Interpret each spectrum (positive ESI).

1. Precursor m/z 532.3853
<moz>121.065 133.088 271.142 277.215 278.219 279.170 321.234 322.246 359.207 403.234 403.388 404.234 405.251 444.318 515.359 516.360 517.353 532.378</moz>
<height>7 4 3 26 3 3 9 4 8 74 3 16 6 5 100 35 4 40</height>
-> Mass differences fit NH3 to 515.359. Peaks explained: 515.359 C28H51O8+, 403.234 C20H35O8+, 359.207 C18H31O7+, 277.215 C18H29O2+. Tentatively CC(C)(C)CC(C)(C)c1ccc(OCCOCCOCCOCCOCCOCCOCCO)cc1 (C28H50O8, [M+NH4]+). Likely class: Benzene and substituted derivatives. (p = 0.62). Eluted at 23.9 min.
Candidates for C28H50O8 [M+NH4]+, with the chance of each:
  0.62 CC(C)(C)CC(C)(C)c1ccc(OCCOCCOCCOCCOCCOCCOCCO)cc1
  0.03 CCCCCC(C)(C)c1ccc(OCCOCCOCCOCCOCCOCCOCCO)cc1
  0.35 something else

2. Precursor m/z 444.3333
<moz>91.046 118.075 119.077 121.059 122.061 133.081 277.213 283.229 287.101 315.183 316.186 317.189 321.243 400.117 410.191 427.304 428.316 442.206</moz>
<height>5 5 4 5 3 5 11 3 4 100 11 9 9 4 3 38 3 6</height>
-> Mass differences fit NH3 to 427.304. Composition C24H46NO6+; not identified further. Eluted at 24.0 min.

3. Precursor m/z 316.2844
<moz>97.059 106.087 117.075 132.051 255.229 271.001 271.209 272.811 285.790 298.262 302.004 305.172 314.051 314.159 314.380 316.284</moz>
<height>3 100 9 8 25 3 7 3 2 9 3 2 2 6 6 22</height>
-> Best ion formula, uncertain: C18H38NO3+. This scan alone may not settle the call. (p = 0.89). Eluted at 23.3 min.

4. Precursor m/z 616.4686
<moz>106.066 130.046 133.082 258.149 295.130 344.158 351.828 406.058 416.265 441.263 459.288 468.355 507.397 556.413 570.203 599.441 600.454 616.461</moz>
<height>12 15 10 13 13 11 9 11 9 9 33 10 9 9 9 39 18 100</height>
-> Mass differences fit NH3 to 599.441. Formula candidates: C36H62N3O5+ (score 0.17, explains 69%). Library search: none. Eluted at 23.2 min.

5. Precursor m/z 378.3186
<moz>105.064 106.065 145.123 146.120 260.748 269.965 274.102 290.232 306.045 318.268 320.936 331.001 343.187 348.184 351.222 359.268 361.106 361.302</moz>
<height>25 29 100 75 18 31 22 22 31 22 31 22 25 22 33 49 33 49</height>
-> Low-mass fragments fit 105.064 C3H9N2O2+. Formula: undetermined. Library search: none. Eluted at 23.9 min.

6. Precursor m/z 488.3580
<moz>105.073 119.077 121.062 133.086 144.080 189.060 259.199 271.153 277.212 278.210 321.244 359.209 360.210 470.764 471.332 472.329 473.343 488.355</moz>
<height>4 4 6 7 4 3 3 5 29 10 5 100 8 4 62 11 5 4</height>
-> Mass differences fit NH3 to 471.332. Fragment formulas: 472.329 C25H46NO7+, 471.332 C26H47O7+, 359.209 C18H31O7+, 271.153 C14H23O5+. [M+NH4]+ of C26H46O7, probably CC(C)(C)CC(C)(C)c1ccc(OCCOCCOCCOCCOCCOCCO)cc1. (p = 0.71). Eluted at 24.0 min.
Candidates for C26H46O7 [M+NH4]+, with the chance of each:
  0.71 CC(C)(C)CC(C)(C)c1ccc(OCCOCCOCCOCCOCCOCCO)cc1
  0.29 something else

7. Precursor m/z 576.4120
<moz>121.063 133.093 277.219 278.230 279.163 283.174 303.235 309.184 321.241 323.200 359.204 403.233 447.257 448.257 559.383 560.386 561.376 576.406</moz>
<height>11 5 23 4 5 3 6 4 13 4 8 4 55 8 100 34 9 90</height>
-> Mass differences fit NH3 to 559.383. Fragment formulas: 559.383 C30H55O9+, 448.257 C21H38NO9+, 447.257 C22H39O9+, 359.204 C18H31O7+, 309.184 C21H25O2+, 121.063 C8H9O+. Tentatively Anapoe-X-114, CC(C)(C)CC(C)(C)c1ccc(OCCOCCOCCOCCOCCOCCOCCOCCO)cc1 (C30H54O9, [M+NH4]+). (p = 0.61). Eluted at 23.8 min.
Candidates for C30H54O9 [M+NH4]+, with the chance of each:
  0.61 Anapoe-X-114, CC(C)(C)CC(C)(C)c1ccc(OCCOCCOCCOCCOCCOCCOCCOCCO)cc1
  0.39 something else

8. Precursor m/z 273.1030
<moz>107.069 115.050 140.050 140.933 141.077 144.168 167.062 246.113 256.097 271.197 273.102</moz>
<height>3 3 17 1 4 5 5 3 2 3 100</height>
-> Composition C18H13N2O+; not identified further. This scan alone may not settle the call. Eluted at 21.9 min.

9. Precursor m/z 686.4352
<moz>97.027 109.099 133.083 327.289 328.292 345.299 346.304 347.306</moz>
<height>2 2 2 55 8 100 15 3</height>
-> Best ion formula, uncertain: C32H64NO14+. Eluted at 23.1 min.

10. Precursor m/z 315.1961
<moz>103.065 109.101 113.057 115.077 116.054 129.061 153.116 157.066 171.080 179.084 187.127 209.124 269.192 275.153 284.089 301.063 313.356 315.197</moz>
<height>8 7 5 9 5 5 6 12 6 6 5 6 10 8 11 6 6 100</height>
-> Mass differences fit CH2O2 to 269.192. Main product ions: 269.192 C19H25O+, 115.077 C6H11O2+. Best ion formula, uncertain: C20H27O3+. Eluted at 21.9 min.

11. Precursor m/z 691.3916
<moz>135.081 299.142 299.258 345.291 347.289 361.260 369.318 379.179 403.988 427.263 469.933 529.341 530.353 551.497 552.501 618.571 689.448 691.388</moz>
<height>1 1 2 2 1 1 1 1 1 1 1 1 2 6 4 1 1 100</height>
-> Mass differences fit C6H10O5 to 529.341. Composition C32H60NaO14+; not identified further. Another ion of the same compound would help confirm this. Eluted at 23.1 min.

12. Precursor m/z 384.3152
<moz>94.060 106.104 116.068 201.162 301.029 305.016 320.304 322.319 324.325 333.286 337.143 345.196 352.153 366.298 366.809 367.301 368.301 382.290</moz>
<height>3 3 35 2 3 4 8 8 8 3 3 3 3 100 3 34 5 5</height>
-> Best ion formula, uncertain: C22H42NO4+. This scan alone may not settle the call. (p = 0.86). Eluted at 22.3 min.

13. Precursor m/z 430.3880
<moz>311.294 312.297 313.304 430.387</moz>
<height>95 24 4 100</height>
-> Tentatively bis(2-hydroxyethyl)-methyl-(2-octadecanoyloxyethyl)azanium, CCCCCCCCCCCCCCCCCC(=O)OCC[N+](C)(CCO)CCO or a related isomer (C25H52NO4, [M]+). (p = 0.62). Eluted at 22.5 min.
Candidates, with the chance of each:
  0.62 bis(2-hydroxyethyl)-methyl-(2-octadecanoyloxyethyl)azanium, CCCCCCCCCCCCCCCCCC(=O)OCC[N+](C)(CCO)CCO as [M]+
  0.04 2-(2-prop-2-enoxyethoxy)ethyl octadecanoate, C=CCOCCOCCOC(=O)CCCCCCCCCCCCCCCCC as [M+NH4]+
  0.03 2-[2-[2-(methylamino)ethoxy]ethoxy]ethyl octadecanoate, CCCCCCCCCCCCCCCCCC(=O)OCCOCCOCCNC as [M+H]+
  0.31 something else

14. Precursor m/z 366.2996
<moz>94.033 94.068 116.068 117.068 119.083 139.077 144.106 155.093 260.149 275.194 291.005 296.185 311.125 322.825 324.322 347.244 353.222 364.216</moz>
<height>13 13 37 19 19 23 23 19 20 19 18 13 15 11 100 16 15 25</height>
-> Composition C22H40NO3+; not identified further. Another ion of the same compound would help confirm this. Some main peaks are unassigned, so the spectrum may be mixed. Eluted at 22.2 min.

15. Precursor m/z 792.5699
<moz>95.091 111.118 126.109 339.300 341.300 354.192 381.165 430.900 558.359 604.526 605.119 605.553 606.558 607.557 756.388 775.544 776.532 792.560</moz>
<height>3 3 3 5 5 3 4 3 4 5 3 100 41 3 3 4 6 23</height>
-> Fragments: 776.532 C41H79NO10P+, 605.553 C39H73O4+, 604.526 C38H70NO4+. A weak lead: PS 36:0, C42H82NO10P, [M+H]+. (p = 0.56). Eluted at 22.9 min.

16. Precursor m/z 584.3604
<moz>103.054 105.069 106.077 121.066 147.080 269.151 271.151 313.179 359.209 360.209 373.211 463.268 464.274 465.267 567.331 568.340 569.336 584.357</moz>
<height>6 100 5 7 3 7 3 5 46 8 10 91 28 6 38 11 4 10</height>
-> Mass differences fit NH3 to 567.331. Formula candidates: C34H50NO7+ (score 0.26, explains 100%); C31H54NO7S+ (score 0.09, explains 100%). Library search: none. Eluted at 24.2 min.

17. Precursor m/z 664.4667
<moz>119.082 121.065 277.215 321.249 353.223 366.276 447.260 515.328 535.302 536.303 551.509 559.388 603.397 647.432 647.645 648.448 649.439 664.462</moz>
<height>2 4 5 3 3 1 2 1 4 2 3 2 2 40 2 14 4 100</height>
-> Mass differences fit NH3 to 647.432. Ion C34H66NO11+, likely [M+NH4]+ of C34H62O11; structure open. This scan alone may not settle the call. (p = 0.87). Eluted at 23.6 min.
Candidates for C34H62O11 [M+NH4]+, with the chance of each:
  0.39 Oxtoxynol-10, CC(C)(C)CC(C)(C)c1ccc(OCCOCCOCCOCCOCCOCCOCCOCCOCCOCCO)cc1
  0.06 CCCCCC(C)(C)c1ccc(OCCOCCOCCOCCOCCOCCOCCOCCOCCOCCO)cc1
  0.04 CCCCCCCCc1ccc(OCCOCCOCCOCCOCCOCCOCCOCCOCCOCCO)cc1
  0.03 CCCCCCCCc1ccccc1OCCOCCOCCOCCOCCOCCOCCOCCOCCOCCO
  0.48 something else

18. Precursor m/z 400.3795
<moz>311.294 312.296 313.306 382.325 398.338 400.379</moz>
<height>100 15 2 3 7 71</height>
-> Best ion formula, uncertain: C24H50NO3+. This scan alone may not settle the call. (p = 0.69). Eluted at 23.0 min.

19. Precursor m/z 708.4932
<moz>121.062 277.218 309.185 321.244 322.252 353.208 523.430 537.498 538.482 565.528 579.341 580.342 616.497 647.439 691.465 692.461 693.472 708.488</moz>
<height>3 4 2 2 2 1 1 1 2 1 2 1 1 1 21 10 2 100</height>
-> Mass differences fit NH3 to 691.465. Peaks explained: 692.461 C35H66NO12+, 691.465 C36H67O12+, 277.218 C18H29O2+. Best ion formula, uncertain: C36H70NO12+. (p = 0.67). Eluted at 23.5 min.

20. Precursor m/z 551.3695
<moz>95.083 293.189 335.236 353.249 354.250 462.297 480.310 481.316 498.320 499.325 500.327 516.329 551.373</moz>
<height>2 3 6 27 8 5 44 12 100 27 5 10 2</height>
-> Peaks explained: 498.320 C30H44NO5+, 480.310 C30H42NO4+, 353.249 C17H37O7+. Best ion formula, uncertain: C30H51N2O7+. Likely class: Steroids and steroid derivatives. (p = 0.66). Eluted at 22.2 min.

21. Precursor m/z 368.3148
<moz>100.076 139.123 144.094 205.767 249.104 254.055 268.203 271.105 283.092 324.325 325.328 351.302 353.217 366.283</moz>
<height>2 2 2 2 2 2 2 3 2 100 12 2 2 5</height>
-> Mass differences fit CO2 to 324.325. Formula candidates: C22H42NO3+ (score 0.34, explains 43%). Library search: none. Eluted at 22.1 min.

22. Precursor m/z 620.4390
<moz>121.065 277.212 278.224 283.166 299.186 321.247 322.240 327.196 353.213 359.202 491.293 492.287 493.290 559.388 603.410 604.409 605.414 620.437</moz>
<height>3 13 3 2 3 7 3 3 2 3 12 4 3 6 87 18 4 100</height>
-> Mass differences fit NH3 to 603.410. Peaks explained: 604.409 C31H58NO10+, 603.410 C32H59O10+, 277.212 C18H29O2+. Best ion formula, uncertain: C32H62NO10+. (p = 0.89). Eluted at 23.7 min.

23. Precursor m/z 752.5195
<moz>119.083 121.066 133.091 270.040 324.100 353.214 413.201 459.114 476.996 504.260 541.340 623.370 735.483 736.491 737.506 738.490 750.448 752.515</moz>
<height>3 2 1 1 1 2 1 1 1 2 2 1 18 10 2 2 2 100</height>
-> Mass differences fit NH3 to 735.483. Formula candidates: C38H74NO13+ (score 0.13, explains 76%). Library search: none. Eluted at 23.5 min.

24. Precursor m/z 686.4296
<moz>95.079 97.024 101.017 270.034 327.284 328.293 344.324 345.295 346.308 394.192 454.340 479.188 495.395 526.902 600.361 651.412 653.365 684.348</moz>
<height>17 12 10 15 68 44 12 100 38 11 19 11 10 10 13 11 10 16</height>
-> Best ion formula, uncertain: C32H64NO14+. This scan alone may not settle the call. (p = 0.86). Eluted at 22.4 min.

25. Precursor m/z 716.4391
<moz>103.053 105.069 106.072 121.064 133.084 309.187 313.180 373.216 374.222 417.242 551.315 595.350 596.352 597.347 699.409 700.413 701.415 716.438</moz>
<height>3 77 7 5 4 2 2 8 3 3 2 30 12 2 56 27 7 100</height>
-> Mass differences fit NH3 to 699.409. Formula candidates: C46H58N3O4+ (score 0.13, explains 100%). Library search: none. Eluted at 24.2 min.

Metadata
Species: Bacillus
Mass spectrometer: micrOTOF-Q II
Study design: Marine bacteria isolates were grown in A1 liquid medium and extracted with ethyl acetate for molecular networking. Isolates are annotated with insecticidal and cytotoxic activity and origin.
Extract: ethyl acetate
Method: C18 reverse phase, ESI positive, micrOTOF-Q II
Medium: A1 liquid medium
Insecticidal activity class: C
Setting: marine, Antarctica
Material: bacterial culture extract
Study: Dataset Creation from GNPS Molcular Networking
